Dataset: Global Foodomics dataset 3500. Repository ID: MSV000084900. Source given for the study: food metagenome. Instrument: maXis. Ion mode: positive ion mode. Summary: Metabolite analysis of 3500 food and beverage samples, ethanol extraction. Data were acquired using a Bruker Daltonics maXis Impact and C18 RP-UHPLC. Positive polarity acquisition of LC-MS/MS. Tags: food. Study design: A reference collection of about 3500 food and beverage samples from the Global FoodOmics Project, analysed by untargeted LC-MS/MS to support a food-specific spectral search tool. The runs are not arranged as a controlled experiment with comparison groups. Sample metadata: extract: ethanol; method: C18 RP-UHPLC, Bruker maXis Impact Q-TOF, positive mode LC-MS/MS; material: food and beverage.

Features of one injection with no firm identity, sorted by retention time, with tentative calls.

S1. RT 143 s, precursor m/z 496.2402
155.0434/5(C4H8N2NaO3+) 165.0265/7(C5H6N2NaO3+) 219.0721/10(C6H11N4O5+) 243.1282/6 254.1107/21 267.0566/5 282.0390/7 300.0563/5 353.1084/7 365.1418/7(C14H22N4NaO6+) 383.1524/100(C14H24N4NaO7+) 384.1549/13 496.2387/78(C20H35N5NaO8+ precursor)
Annotation: Likely formula C20H35N5O8 ([M+Na]+, ion C20H35N5NaO8+). Another ion of the same compound would help confirm this.

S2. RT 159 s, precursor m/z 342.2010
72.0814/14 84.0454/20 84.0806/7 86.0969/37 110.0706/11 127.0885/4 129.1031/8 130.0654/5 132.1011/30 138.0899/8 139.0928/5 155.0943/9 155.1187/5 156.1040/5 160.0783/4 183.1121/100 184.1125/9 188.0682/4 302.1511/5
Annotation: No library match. Formula: undetermined. By mass alone: 155.1187 C8H15N2O+, 130.0654 C9H8N+, 110.0706 C5H8N3+, 86.0969 C5H12N+, 84.0806 C5H10N+, 72.0814 C4H10N+. Commonly read as 86.0969 (leucine or isoleucine immonium), though other structures fit.

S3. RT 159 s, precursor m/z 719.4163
86.0969/5(C5H12N+) 132.1015/73(C6H14NO2+) 133.1045/6 183.1120/29(C9H15N2O2+) 184.1136/3 201.1224/100(C9H17N2O3+) 202.1246/11 211.1070/27(C10H15N2O3+) 212.1120/4 229.1172/90(C10H17N2O4+) 230.1197/12 231.1695/12(C11H23N2O3+) 324.1906/6(C16H26N3O4+) 342.2007/38 343.2033/6 360.2112/66 361.2146/13
Annotation: Best ion formula, uncertain: C32H59N6O12+.

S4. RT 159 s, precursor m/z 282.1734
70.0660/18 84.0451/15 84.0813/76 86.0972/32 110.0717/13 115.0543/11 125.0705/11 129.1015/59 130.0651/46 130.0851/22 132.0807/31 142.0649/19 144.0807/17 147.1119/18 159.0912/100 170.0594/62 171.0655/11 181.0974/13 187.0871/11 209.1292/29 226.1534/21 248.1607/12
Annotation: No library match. Formula: undetermined. By mass alone: 132.0807 C9H10N+, 86.0972 C5H12N+, 84.0813 C5H10N+, 70.0660 C4H8N+. Commonly read as 86.0972 (leucine or isoleucine immonium), 84.0813 (lysine or pipecolate immonium), 70.0660 (proline immonium), though other structures fit.

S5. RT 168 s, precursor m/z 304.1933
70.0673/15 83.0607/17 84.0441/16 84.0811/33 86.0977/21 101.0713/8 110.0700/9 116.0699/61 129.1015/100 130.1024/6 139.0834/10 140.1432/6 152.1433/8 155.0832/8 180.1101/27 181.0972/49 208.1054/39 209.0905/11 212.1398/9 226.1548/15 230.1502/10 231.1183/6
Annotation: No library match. Formula: undetermined. By mass alone: 152.1433 C10H18N+, 140.1432 C9H18N+, 116.0699 C5H10NO2+, 101.0713 C4H9N2O+, 84.0811 C5H10N+, 84.0441 C4H6NO+, 83.0607 C4H7N2+. Commonly read as 84.0811 (lysine or pipecolate immonium), 84.0441 (glutamate or glutamine fragment), though other structures fit.

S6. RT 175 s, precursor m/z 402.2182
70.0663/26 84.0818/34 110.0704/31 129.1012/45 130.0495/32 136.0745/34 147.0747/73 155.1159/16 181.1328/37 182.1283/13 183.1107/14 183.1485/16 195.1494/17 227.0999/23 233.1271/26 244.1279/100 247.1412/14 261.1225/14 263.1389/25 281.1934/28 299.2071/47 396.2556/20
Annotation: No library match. Formula: undetermined. By mass alone: 130.0495 C5H8NO3+, 110.0704 C5H8N3+. Commonly read as 110.0704 (histidine immonium), though other structures fit.

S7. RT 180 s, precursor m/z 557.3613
116.0711/18(C5H10NO2+) 129.1004/66 185.1620/11 229.1509/17 230.1478/100 245.1131/16 256.1611/30(C7H22N5O5+) 264.1228/35 265.1240/11 311.2050/29 329.2154/84(C10H29N6O6+) 330.2202/20 341.2480/11 369.2464/51(C13H33N6O6+) 370.2470/14 414.3055/13(C20H40N5O4+) 442.2986/76 443.3010/16 470.1867/18 518.2097/25 519.2131/21 557.3633/26(C26H49N6O7+ precursor)
Annotation: [M+H]+ of C26H48N6O7; a weak lead is CCC(C)C(NC(=O)C(NC(=O)C(CCCCN)NC(=O)C(N)C(C)O)C(C)C)C(=O)N1CCCC1C(=O)O or something close to it.
Possible structures for C26H48N6O7 [M+H]+ (probability): CCC(C)C(NC(=O)C(NC(=O)C(CCCCN)NC(=O)C(N)C(C)O)C(C)C)C(=O)N1CCCC1C(=O)O 0.37; other 0.63

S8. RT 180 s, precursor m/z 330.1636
84.0448/31(C4H6NO+) 84.0816/12(C5H10N+) 86.0969/48(C5H12N+) 98.0604/10(C5H8NO+) 110.0708/13(C5H8N3+) 123.0523/7 126.0540/100(C6H8NO2+) 127.1245/8 129.1019/20 132.1011/86(C6H14NO2+) 149.0602/15(C9H9O2+) 153.0653/11(C7H9N2O2+) 154.0499/23(C7H8NO3+) 155.1169/24(C8H15N2O+) 171.0757/56(C7H11N2O3+) 173.1277/24(C8H17N2O2+) 181.0592/14 199.0680/11 201.1191/8 219.1307/32 231.1225/11(C11H19O5+ (loss of C3H5N3O)) 266.1473/7
Annotation: Likely formula C14H23N3O6 ([M+H]+, ion C14H24N3O6+).
Possible structures for C14H23N3O6 [M+H]+ (probability): CC(C)CC(NC(=O)C(CO)NC(=O)C1CCC(=O)N1)C(=O)O (in silico) 0.07; CCC(C)C(NC(=O)C(CO)NC(=O)C1CCC(=O)N1)C(=O)O (in silico) 0.07; other 0.86

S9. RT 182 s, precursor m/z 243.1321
84.0452/14(C4H6NO+) 86.0967/100(C5H12N+) 87.1004/4 132.0997/10
Annotation: Likely formula C11H18N2O4 ([M+H]+, ion C11H19N2O4+).
Possible structures for C11H18N2O4 [M+H]+ (probability): Pyroglutamylleucine, CC(C)CC(NC(=O)C1CCC(=O)N1)C(=O)O 0.26; other 0.74

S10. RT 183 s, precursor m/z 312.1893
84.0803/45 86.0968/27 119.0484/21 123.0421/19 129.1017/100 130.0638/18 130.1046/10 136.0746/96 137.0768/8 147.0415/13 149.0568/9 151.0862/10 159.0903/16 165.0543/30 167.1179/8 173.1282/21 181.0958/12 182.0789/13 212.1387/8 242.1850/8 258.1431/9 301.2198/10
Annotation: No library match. Formula: undetermined. By mass alone: 86.0968 C5H12N+, 84.0803 C5H10N+. Commonly read as 86.0968 (leucine or isoleucine immonium), 84.0803 (lysine or pipecolate immonium), though other structures fit.

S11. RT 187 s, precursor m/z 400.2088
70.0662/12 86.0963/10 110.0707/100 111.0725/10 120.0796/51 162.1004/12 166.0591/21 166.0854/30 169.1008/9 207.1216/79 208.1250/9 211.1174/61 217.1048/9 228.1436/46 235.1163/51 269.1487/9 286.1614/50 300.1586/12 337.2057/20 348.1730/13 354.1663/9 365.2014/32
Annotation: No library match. Formula: undetermined. By mass alone: 169.1008 C13H13+, 110.0707 C5H8N3+, 86.0963 C5H12N+. Commonly read as 110.0707 (histidine immonium), though other structures fit.

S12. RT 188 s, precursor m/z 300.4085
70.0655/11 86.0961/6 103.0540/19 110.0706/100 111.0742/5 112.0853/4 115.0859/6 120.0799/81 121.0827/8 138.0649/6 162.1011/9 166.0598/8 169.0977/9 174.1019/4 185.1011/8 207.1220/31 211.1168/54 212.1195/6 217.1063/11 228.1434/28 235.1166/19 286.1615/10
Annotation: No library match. Formula: undetermined. By mass alone: 86.0961 C5H12N+, 70.0655 C4H8N+.

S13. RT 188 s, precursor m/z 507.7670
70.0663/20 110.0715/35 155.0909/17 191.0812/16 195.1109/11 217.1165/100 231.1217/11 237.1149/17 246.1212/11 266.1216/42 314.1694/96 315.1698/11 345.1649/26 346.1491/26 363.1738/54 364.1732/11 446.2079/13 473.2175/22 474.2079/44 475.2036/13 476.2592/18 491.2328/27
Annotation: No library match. Formula: undetermined.

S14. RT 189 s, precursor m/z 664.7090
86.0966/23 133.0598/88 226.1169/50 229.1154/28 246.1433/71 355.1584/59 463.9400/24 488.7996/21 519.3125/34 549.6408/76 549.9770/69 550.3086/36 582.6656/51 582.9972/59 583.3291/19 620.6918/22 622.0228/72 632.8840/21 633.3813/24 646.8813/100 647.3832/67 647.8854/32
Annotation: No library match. Formula: undetermined. By mass alone: 86.0966 C5H12N+. Commonly read as 86.0966 (leucine or isoleucine immonium), though other structures fit.

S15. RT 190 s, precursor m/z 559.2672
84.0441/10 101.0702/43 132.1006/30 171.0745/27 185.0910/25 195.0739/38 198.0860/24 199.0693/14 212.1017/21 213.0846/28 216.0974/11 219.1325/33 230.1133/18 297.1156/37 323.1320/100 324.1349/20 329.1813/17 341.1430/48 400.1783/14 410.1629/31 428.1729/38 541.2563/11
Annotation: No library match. Formula: undetermined. Losses from the precursor: H2O to 541.2563. By mass alone: 101.0702 C4H9N2O+, 84.0441 C4H6NO+.

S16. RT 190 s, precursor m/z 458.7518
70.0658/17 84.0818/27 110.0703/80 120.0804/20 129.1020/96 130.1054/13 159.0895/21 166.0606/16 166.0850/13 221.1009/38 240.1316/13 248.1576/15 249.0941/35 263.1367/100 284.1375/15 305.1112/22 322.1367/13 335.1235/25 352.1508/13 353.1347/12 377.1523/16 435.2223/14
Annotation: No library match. Formula: undetermined. By mass alone: 70.0658 C4H8N+. Commonly read as 70.0658 (proline immonium), though other structures fit.

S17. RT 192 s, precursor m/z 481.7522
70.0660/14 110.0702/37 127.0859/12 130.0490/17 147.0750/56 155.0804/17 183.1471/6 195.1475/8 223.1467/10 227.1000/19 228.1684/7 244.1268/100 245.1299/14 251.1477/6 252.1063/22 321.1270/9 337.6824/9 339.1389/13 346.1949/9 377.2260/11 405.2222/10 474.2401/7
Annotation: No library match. Formula: undetermined. By mass alone: 130.0490 C5H8NO3+, 70.0660 C4H8N+.

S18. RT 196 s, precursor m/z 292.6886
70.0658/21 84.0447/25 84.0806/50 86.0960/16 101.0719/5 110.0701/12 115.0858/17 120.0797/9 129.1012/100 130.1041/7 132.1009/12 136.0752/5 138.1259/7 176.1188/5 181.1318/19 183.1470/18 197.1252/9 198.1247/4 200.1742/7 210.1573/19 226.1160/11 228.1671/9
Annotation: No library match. Formula: undetermined. By mass alone: 86.0960 C5H12N+, 84.0806 C5H10N+, 84.0447 C4H6NO+, 70.0658 C4H8N+. Commonly read as 86.0960 (leucine or isoleucine immonium), 84.0806 (lysine or pipecolate immonium), 84.0447 (glutamate or glutamine fragment), though other structures fit.

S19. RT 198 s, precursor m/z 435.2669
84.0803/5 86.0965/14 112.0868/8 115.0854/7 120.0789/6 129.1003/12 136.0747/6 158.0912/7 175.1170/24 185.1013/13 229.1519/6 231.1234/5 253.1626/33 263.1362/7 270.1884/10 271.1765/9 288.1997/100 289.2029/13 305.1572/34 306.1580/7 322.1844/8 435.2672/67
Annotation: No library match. Formula: undetermined. By mass alone: 86.0965 C5H12N+, 84.0803 C5H10N+.

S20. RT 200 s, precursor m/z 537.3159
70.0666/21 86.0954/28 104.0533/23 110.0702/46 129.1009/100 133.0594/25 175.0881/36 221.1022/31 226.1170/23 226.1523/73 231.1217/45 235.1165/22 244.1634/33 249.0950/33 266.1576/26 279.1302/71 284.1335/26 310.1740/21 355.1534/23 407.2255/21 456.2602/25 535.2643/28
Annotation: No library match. Formula: undetermined. By mass alone: 86.0954 C5H12N+. Commonly read as 86.0954 (leucine or isoleucine immonium), though other structures fit.

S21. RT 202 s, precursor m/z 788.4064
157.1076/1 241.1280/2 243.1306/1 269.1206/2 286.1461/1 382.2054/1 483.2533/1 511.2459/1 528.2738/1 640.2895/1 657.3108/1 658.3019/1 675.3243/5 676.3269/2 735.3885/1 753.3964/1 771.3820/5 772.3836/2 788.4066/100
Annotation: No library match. Formula: undetermined. Losses from the precursor: NH3 to 771.3820. By mass alone: 157.1076 C6H13N4O+.

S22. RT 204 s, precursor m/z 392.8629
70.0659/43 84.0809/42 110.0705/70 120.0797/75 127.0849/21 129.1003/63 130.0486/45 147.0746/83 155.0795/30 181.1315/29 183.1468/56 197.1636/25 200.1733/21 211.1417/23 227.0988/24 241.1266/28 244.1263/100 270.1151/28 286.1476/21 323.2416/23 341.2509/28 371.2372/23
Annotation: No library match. Formula: undetermined. By mass alone: 110.0705 C5H8N3+, 84.0809 C5H10N+, 70.0659 C4H8N+. Commonly read as 110.0705 (histidine immonium), 84.0809 (lysine or pipecolate immonium), 70.0659 (proline immonium), though other structures fit.
